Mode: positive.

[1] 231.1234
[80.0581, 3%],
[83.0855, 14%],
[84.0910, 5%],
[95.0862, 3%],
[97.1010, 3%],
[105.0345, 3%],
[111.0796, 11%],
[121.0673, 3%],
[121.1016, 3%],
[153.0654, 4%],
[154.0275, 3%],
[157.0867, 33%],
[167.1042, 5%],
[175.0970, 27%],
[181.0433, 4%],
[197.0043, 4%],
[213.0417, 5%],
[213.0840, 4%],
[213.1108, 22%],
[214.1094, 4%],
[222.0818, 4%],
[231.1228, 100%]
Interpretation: Best ion formula, uncertain: C11H19O5+. (p = 0.89). Retention 2.5 min.
Annotated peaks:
  83.0855 C6H11+
  95.0862 C7H11+
  97.1010 C7H13+
  105.0345 C7H5O+
  111.0796 C7H11O+
  121.1016 C9H13+
  157.0867 C8H13O3+ (C3H6O2 lost)
  175.0970 C8H15O4+ (C3H4O lost)
  231.1228 precursor

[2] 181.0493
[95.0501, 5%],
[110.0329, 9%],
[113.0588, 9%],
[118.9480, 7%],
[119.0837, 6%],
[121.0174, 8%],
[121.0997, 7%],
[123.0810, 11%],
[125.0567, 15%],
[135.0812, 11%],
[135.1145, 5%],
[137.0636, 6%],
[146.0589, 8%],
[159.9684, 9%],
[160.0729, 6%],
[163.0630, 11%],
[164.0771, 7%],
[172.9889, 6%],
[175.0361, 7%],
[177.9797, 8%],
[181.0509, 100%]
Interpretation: Best ion formula, uncertain: C9H9O4+. This scan alone may not settle the call. Retention 2.6 min.

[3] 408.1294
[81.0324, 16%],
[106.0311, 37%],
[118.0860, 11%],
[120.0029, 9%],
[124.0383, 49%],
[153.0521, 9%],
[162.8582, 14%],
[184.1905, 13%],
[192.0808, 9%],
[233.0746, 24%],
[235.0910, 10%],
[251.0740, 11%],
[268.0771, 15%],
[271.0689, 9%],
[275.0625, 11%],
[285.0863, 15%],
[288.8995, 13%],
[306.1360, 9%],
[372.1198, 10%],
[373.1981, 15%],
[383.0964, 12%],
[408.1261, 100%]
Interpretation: Low-mass fragments fit 118.0860 C5H12NO2+. Retention 2.3 min.

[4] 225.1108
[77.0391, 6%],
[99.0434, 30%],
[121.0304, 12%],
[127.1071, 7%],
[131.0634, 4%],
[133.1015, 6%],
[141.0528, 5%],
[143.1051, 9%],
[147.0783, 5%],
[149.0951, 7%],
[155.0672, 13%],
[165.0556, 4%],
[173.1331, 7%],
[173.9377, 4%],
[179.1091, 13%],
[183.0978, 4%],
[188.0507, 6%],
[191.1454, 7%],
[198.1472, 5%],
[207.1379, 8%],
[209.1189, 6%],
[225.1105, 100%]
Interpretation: Best ion formula, uncertain: C10H18NaO4+. This scan alone may not settle the call. Retention 2.5 min.

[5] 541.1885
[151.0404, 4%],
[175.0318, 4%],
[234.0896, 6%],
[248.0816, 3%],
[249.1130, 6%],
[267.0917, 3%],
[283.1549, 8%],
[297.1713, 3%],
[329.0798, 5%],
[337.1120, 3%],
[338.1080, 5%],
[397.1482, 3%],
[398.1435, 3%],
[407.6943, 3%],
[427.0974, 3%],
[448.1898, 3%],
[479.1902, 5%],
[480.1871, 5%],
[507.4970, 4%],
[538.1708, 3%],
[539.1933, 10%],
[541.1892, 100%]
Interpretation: Composition C23H34NaO13+; not identified further. Another ion of the same compound would help confirm this. Retention 2.4 min.

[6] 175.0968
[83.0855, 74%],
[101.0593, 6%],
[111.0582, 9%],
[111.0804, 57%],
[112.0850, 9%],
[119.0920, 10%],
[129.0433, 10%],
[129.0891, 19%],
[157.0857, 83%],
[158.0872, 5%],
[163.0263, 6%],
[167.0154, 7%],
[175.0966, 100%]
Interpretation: [M+H]+ of C8H14O4; a weak lead is Suberic acid, O=C(O)CCCCCCC(=O)O or something close to it. (p = 0.64). Retention 2.5 min.
Annotated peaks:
  83.0855 C6H11+ (C2H4O4 lost)
  101.0593 C5H9O2+ (C3H6O2 lost)
  111.0804 C7H11O+ (CH2O2 + H2O lost)
  157.0857 C8H13O3+ (H2O lost)
  175.0966 precursor
Ranked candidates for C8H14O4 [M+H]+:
  Suberic acid, O=C(O)CCCCCCC(=O)O 38%
  not listed 62%

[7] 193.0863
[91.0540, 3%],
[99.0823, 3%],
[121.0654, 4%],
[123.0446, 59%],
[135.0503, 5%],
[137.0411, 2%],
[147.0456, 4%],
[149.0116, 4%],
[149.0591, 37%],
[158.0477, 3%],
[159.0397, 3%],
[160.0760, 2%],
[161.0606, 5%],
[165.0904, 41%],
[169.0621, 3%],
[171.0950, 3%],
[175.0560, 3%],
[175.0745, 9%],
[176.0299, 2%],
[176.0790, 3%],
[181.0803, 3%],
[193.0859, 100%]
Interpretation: C11H13O3+; most likely C11H14O4 as [M+H-H2O]+. No structure assigned. This scan alone may not settle the call. (p = 0.80). Retention 2.5 min.
Annotated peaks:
  91.0540 C7H7+
  121.0654 C8H9O+ (C3H4O2 lost)
  123.0446 C7H7O2+ (C4H6O lost)
  149.0591 C9H9O2+ (C2H4O lost)
  161.0606 C10H9O2+ (CH4O lost)
  165.0904 C10H13O2+ (CO lost)
  193.0859 precursor
Ranked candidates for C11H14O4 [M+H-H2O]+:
  O=C(O)CCCCc1cc(O)cc(O)c1 34%
  5-34DiHydroxyPhenylValeric acid, O=C(O)CCCCc1ccc(O)c(O)c1 8%
  4-(2,4-dihydroxyphenyl)pentanoic acid, CC(CCC(=O)O)c1ccc(O)cc1O 3%
  not listed 55%

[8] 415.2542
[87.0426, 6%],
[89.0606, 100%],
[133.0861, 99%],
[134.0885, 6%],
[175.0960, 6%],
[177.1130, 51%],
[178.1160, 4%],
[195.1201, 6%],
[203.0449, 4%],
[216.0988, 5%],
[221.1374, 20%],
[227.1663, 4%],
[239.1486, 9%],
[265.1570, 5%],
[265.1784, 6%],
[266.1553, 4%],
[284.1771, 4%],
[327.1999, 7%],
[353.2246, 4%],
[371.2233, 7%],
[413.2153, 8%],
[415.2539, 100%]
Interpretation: Likely Nonaethylene glycol, OCCOCCOCCOCCOCCOCCOCCOCCOCCO (C18H38O10, [M+H]+). This scan alone may not settle the call. (p = 0.90). Retention 2.4 min.
Annotated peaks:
  89.0606 C4H9O2+ (*CCOCCO)
  133.0861 C6H13O3+ (*CCOCCOCCO)
  175.0960 C8H15O4+
  177.1130 C8H17O4+ (*CCOCCOCCOCCO)
  239.1486 C10H23O6+ (*OCCOCCOCCOCCOCCO)
  415.2539 precursor
Ranked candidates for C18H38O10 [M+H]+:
  Nonaethylene glycol, OCCOCCOCCOCCOCCOCCOCCOCCOCCO 90%
  not listed 10%

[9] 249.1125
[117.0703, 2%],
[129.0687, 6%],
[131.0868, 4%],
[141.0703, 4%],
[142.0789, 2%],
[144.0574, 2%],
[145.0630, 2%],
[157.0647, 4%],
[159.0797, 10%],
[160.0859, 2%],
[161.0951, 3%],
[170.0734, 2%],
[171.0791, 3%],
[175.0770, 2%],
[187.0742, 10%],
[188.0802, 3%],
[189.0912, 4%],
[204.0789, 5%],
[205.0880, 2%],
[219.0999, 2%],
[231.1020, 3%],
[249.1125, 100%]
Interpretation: Composition C14H17O4+; not identified further. This scan alone may not settle the call. Retention 2.6 min.

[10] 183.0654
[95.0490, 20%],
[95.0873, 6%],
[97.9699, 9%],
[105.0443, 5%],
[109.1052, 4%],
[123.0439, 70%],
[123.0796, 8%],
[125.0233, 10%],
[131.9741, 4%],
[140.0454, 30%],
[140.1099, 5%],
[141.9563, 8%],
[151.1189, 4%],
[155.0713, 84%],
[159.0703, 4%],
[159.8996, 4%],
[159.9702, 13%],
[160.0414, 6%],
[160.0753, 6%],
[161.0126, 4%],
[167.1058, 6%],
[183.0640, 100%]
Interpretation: Tentatively Syringaldehyde, COc1cc(C=O)cc(OC)c1O (C9H10O4, [M+H]+). This scan alone may not settle the call. (p = 0.66). Retention 2.5 min.
Annotated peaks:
  95.0490 C6H7O+ (C3H4O3 lost)
  123.0439 C7H7O2+ (C2H4O2 lost)
  125.0233 C6H5O3+ (C3H6O lost)
  155.0713 C8H11O3+ (CO lost)
Ranked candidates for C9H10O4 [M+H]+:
  Syringaldehyde, COc1cc(C=O)cc(OC)c1O 66%
  not listed 34%

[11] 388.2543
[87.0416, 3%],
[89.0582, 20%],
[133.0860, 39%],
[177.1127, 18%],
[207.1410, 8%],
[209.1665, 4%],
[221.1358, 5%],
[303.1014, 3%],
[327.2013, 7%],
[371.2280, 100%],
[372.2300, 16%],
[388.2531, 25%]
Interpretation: Likely Octaethylene glycol, OCCOCCOCCOCCOCCOCCOCCOCCO (C16H34O9, [M+NH4]+). This scan alone may not settle the call. (p = 0.78). Retention 2.3 min.
Annotated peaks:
  133.0860 C6H13O3+ (*CCOCCOCCO)
  177.1127 C8H17O4+ (*CCOCCOCCOCCO)
  327.2013 C14H31O8+ (*OCCOCCOCCOCCOCCOCCOCCO)
  371.2280 C16H35O9+ (NH3 lost)
  388.2531 precursor
Ranked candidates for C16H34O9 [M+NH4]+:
  Octaethylene glycol, OCCOCCOCCOCCOCCOCCOCCOCCO 78%
  not listed 22%

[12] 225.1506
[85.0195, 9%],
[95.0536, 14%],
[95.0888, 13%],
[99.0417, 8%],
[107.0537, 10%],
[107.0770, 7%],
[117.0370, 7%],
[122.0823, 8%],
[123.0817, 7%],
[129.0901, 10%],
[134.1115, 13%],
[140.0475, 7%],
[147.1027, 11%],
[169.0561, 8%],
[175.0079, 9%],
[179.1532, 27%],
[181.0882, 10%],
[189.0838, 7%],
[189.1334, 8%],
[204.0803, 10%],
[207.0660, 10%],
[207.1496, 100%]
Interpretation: Losses from the precursor: C6H6 to 147.1027. Retention 2.2 min.

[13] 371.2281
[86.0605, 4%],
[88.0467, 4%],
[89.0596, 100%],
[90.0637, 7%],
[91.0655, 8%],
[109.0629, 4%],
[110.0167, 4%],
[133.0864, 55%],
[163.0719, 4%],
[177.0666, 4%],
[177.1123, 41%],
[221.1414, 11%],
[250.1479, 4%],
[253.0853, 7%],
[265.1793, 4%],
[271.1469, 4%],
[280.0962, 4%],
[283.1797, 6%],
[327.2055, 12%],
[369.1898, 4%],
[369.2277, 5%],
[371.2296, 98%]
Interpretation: Best ion formula, uncertain: C16H35O9+. (p = 0.64). Retention 2.3 min.
Annotated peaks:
  89.0596 C4H9O2+
  133.0864 C6H13O3+
  177.1123 C8H17O4+
  371.2296 precursor

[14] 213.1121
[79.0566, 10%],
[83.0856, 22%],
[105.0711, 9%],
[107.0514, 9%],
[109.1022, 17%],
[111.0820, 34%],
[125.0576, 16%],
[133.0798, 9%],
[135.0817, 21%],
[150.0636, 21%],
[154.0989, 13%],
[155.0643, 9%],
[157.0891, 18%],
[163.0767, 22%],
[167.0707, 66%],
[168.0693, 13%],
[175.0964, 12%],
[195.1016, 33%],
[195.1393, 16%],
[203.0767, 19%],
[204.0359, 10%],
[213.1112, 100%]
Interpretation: C11H17O4+; most likely C11H16O4 as [M+H]+. No structure assigned. Retention 2.5 min.

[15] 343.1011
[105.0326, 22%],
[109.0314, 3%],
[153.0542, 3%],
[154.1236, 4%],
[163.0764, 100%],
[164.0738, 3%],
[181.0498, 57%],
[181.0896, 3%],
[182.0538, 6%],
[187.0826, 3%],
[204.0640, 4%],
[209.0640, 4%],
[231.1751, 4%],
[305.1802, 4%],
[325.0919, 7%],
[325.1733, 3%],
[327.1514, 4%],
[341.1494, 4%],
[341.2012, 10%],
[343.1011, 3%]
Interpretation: C15H19O9+; most likely C15H20O10 as [M+H-H2O]+. No structure assigned. This scan alone may not settle the call. (p = 0.73). Retention 2.6 min.
Annotated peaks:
  163.0764 C10H11O2+
  181.0498 C9H9O4+
  325.0919 C15H17O8+ (H2O lost)
  343.1011 precursor
Ranked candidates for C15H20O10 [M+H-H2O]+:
  COc1cc(C(=O)OCC2OC(O)C(O)C(O)C2O)cc(OC)c1O 34%
  Benzoic acid + 1O, 2MeO, O-Hex, COc1cc(C(=O)OC2OC(CO)C(O)C(O)C2O)cc(OC)c1O 6%
  COc1cc(C(=O)OC2C(O)OC(CO)C(O)C2O)cc(OC)c1O 3%
  not listed 57%

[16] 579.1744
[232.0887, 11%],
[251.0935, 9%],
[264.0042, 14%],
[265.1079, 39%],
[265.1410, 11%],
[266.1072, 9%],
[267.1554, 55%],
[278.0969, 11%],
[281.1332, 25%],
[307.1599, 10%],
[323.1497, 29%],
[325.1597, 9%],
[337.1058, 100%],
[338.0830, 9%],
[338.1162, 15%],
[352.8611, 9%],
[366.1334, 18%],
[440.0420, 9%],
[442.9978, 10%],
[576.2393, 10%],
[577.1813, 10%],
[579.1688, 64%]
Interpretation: Best ion formula, uncertain: C27H31O14+. This scan alone may not settle the call. Retention 2.4 min.

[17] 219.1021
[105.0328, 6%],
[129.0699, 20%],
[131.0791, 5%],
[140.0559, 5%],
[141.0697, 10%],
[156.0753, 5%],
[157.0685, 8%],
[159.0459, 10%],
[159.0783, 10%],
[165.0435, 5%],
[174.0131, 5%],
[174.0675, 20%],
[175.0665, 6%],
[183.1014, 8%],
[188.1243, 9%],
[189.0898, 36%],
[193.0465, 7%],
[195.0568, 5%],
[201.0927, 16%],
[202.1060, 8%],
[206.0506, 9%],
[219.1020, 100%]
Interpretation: Best ion formula, uncertain: C13H15O3+. Retention 2.6 min.

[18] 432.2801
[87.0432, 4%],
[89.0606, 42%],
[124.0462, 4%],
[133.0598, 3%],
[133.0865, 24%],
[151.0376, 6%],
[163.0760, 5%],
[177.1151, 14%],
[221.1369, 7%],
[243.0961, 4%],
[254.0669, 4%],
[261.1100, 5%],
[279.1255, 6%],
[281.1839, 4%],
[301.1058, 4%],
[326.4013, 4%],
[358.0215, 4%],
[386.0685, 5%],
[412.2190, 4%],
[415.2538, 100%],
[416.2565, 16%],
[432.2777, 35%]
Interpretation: Likely Nonaethylene glycol, OCCOCCOCCOCCOCCOCCOCCOCCOCCO (C18H38O10, [M+NH4]+). (p = 0.82). Retention 2.5 min.
Annotated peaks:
  87.0432 C4H7O2+
  89.0606 C4H9O2+ (*CCOCCO)
  133.0865 C6H13O3+ (*CCOCCOCCO)
  163.0760 C10H11O2+
  177.1151 C11H15NO+•
  415.2538 C18H39O10+ (NH3 lost)
  432.2777 precursor
Ranked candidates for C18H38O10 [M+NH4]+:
  Nonaethylene glycol, OCCOCCOCCOCCOCCOCCOCCOCCOCCO 82%
  not listed 18%

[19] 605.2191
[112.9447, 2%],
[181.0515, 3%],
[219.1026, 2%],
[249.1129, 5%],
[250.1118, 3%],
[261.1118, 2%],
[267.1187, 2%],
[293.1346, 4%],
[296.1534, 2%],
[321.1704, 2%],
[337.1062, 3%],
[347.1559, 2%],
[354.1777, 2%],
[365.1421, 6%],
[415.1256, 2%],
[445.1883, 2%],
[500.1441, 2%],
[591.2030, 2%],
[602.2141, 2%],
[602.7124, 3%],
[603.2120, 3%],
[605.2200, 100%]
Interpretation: Best ion formula, uncertain: C28H38NaO13+. This scan alone may not settle the call. Retention 2.6 min.

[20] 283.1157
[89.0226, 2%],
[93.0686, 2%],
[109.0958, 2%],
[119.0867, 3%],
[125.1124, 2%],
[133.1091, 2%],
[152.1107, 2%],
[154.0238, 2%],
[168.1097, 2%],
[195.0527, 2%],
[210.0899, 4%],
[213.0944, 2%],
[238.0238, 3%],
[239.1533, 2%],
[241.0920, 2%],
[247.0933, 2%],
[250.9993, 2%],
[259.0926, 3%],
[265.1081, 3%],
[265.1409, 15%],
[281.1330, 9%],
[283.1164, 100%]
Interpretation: Best ion formula, uncertain: C12H20NaO6+. Retention 2.3 min.

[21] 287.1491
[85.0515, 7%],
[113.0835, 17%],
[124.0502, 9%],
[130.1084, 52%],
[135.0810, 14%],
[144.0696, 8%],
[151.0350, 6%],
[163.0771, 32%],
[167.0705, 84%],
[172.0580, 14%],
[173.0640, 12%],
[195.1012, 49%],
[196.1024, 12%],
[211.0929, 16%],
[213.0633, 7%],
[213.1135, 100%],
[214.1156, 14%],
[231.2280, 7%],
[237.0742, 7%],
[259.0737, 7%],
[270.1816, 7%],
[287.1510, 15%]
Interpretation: C14H23O6+; most likely C14H22O6 as [M+H]+. No structure assigned. Retention 2.3 min.

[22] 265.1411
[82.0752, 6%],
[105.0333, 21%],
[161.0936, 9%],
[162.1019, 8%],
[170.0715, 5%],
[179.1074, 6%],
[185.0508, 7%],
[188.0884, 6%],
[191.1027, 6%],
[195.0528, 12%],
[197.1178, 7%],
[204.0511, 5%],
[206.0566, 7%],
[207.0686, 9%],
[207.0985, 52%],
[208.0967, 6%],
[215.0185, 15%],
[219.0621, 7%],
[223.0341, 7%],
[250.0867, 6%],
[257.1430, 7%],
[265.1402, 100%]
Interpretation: Best ion formula, uncertain: C13H22NaO4+. Retention 2.5 min.

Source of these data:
Sample origin: Homo sapiens
Mass spectrometer: maXis
Material: feces
Project: Danone fermentation study
Tags: fecal, fermentation, fermented foods
Accession: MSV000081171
